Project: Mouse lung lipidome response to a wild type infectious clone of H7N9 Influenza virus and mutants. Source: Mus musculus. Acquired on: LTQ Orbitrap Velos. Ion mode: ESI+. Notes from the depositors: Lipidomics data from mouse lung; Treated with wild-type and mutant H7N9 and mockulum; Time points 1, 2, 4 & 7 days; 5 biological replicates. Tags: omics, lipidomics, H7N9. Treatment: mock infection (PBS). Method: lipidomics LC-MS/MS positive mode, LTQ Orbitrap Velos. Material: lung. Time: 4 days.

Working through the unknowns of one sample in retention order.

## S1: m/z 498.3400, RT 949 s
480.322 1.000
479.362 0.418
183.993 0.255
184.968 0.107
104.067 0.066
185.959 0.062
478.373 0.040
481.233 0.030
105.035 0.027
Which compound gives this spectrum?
Tentative composition C27H48NO7+. A better scan would help confirm this.

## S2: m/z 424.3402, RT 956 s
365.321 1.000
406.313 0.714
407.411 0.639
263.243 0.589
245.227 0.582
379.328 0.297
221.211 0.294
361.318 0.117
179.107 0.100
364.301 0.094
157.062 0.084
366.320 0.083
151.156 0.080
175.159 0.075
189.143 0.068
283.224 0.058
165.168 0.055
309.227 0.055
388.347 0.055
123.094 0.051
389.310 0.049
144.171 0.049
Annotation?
Tentative composition C25H46NO4+. A better scan would help confirm this. Some main peaks are unassigned, so the spectrum may be mixed.

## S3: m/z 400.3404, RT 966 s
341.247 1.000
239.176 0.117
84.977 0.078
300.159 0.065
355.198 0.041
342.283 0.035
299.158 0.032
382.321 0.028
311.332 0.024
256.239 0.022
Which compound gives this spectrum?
Tentative composition C23H46NO4+. Some main peaks are unassigned, so the spectrum may be mixed.

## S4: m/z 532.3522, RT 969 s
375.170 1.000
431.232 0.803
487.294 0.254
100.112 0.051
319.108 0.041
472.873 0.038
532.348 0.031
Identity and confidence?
Precursor loses C2H7N to 487.294. Small ions: 100.112 C6H14N+. Tentative formulas, best first: C31H51NO4P+ 0.35. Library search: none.

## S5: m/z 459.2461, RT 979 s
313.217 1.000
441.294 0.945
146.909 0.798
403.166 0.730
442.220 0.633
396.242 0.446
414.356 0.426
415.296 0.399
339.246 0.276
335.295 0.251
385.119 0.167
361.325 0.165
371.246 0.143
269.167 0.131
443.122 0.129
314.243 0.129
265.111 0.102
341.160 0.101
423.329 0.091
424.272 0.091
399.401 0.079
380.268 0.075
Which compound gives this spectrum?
Tentative composition C25H35N2O6+.

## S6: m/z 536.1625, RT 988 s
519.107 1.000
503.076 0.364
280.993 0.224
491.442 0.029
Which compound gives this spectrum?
Likely siloxane background ion. A better scan would help confirm this.

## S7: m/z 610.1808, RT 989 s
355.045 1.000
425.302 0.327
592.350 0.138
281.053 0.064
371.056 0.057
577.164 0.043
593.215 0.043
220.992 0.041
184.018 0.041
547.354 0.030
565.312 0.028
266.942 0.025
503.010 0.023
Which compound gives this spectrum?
Likely siloxane background ion. A better scan would help confirm this.

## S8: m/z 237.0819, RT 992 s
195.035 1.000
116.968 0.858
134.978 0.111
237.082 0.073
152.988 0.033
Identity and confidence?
Likely calcium adduct ion: CaC8H21O3S+.
